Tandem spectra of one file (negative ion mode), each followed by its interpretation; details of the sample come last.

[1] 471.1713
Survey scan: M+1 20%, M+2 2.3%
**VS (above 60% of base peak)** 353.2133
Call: Ion formula probably C18H31O14-. This scan alone may not settle the call. Some main peaks are unassigned, so the spectrum may be mixed. Elutes at 27.6 min. CE 35.

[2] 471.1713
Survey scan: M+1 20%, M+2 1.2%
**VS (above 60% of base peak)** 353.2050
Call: Ion formula probably C18H31O14-. This scan alone may not settle the call. Some main peaks are unassigned, so the spectrum may be mixed. Elutes at 27.6 min. CE 35.

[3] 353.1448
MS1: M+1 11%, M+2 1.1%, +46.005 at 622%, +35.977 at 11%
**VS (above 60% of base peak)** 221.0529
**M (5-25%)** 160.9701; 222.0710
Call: Ion formula C14H25O10-; adduct and structure open. This scan alone may not settle the call. Elutes at 27.7 min. CE 35.

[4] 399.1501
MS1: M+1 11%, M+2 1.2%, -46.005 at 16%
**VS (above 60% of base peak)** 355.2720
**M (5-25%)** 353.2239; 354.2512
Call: Ion formula probably C15H27O12-. This scan alone may not settle the call. Some main peaks are unassigned, so the spectrum may be mixed. Elutes at 27.7 min. CE 35.

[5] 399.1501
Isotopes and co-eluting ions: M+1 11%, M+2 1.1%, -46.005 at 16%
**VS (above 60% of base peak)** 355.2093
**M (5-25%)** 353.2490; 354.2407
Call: Ion formula probably C15H27O12-. This scan alone may not settle the call. Some main peaks are unassigned, so the spectrum may be mixed. Elutes at 27.7 min. CE 35.

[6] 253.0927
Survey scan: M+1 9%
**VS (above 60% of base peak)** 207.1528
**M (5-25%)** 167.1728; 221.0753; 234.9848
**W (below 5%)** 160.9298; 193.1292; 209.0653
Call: Ion formula probably C9H17O8-. Some main peaks are unassigned, so the spectrum may be mixed. Elutes at 27.9 min. CE 35.

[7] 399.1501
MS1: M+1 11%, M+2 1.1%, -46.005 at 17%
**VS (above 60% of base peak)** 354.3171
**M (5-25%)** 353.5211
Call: Ion formula probably C15H27O12-. Another ion of the same compound would help confirm this. Some main peaks are unassigned, so the spectrum may be mixed. Elutes at 28.1 min. CE 35.

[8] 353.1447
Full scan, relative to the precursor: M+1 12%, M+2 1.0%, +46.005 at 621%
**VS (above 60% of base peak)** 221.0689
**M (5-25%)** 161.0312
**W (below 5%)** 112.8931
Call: Ion formula probably C14H25O10-. Some main peaks are unassigned, so the spectrum may be mixed. Elutes at 28.1 min. CE 35.

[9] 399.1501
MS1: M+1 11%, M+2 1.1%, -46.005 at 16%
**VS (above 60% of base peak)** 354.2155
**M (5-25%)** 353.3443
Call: Ion formula probably C15H27O12-. Another ion of the same compound would help confirm this. Some main peaks are unassigned, so the spectrum may be mixed. Elutes at 28.1 min. CE 35.

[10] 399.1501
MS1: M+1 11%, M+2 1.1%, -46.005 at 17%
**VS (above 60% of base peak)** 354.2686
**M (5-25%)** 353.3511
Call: Ion formula probably C15H27O12-. Another ion of the same compound would help confirm this. Some main peaks are unassigned, so the spectrum may be mixed. Elutes at 28.2 min. CE 35.

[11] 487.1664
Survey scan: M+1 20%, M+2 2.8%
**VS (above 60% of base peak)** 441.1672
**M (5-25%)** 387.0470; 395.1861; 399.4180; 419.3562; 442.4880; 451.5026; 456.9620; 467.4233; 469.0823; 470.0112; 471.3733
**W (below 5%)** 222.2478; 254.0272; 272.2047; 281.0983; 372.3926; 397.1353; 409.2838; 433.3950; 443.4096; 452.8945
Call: Ion formula probably C18H31O15-. Elutes at 28.2 min. CE 35.

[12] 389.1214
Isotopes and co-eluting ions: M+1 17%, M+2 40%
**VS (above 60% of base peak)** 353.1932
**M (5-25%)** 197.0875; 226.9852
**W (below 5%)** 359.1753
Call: Ion formula C14H26ClO10-; adduct and structure open. Another ion of the same compound would help confirm this. Some main peaks are unassigned, so the spectrum may be mixed. Elutes at 28.3 min. CE 35.

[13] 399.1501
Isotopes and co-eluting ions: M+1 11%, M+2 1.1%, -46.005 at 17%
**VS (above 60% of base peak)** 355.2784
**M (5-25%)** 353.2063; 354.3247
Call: Ion formula probably C15H27O12-. Another ion of the same compound would help confirm this. Some main peaks are unassigned, so the spectrum may be mixed. Elutes at 28.3 min. CE 35.

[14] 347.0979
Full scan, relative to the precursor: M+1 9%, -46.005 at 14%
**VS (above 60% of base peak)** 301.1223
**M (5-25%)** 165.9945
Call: Ion formula probably C14H19O10-. This scan alone may not settle the call. Some main peaks are unassigned, so the spectrum may be mixed. Elutes at 28.3 min. CE 35.

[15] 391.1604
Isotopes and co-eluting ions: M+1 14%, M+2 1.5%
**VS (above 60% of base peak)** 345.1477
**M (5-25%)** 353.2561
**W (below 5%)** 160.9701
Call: Ion formula probably C17H27O10-. This scan alone may not settle the call. Some main peaks are unassigned, so the spectrum may be mixed. Elutes at 28.4 min. CE 35.

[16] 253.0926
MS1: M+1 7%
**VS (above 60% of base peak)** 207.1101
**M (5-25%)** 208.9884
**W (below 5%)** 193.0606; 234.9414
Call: Ion formula probably C9H17O8-. Some main peaks are unassigned, so the spectrum may be mixed. Elutes at 28.4 min. CE 35.

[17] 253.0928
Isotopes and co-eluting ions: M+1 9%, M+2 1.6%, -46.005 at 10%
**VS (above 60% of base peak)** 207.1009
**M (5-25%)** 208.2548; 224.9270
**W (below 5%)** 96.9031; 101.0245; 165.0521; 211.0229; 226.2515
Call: Ion formula probably C9H17O8-. Some main peaks are unassigned, so the spectrum may be mixed. Elutes at 29.0 min. CE 35.

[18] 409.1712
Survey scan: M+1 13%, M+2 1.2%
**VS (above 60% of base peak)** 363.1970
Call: Ion formula C17H29O11-; adduct and structure open. This scan alone may not settle the call. Some main peaks are unassigned, so the spectrum may be mixed. Elutes at 29.3 min. CE 35.

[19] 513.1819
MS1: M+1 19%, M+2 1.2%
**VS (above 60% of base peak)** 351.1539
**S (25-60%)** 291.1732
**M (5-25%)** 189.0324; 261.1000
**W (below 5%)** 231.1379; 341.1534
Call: Ion formula C20H33O15-; adduct and structure open. This scan alone may not settle the call. Elutes at 29.3 min. CE 35.

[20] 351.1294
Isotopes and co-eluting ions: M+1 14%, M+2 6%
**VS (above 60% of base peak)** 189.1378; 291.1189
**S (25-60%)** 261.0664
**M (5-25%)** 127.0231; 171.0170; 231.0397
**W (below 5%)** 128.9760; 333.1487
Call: Ion formula probably C14H23O10-. This scan alone may not settle the call. Some main peaks are unassigned, so the spectrum may be mixed. Elutes at 29.3 min. CE 35.

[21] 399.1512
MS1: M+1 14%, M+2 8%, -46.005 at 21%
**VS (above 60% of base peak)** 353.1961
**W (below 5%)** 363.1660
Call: Ion formula C15H27O12-; adduct and structure open. This scan alone may not settle the call. Some main peaks are unassigned, so the spectrum may be mixed. Elutes at 29.4 min. CE 35.

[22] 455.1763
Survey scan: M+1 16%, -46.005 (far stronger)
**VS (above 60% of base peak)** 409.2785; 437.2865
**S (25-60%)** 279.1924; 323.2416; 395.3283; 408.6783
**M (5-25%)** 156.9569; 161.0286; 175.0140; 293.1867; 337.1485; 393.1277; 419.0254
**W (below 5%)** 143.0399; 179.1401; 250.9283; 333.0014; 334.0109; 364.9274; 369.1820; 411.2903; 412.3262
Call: Ion formula probably C18H31O13-. Another ion of the same compound would help confirm this. Some main peaks are unassigned, so the spectrum may be mixed. Elutes at 29.4 min. CE 35.

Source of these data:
Listed for the study as a whole: Petroselinum crispum, blank sample
Mass spectrometer: LTQ-FT (Thermo Fisher Scientific)
Sample metadata: tissue: shoot; cultivar: Paramount; organism: Petroselinum crispum; treatment: cultivation shelf grown
Project: LC-MS analysis of parsley
Accession: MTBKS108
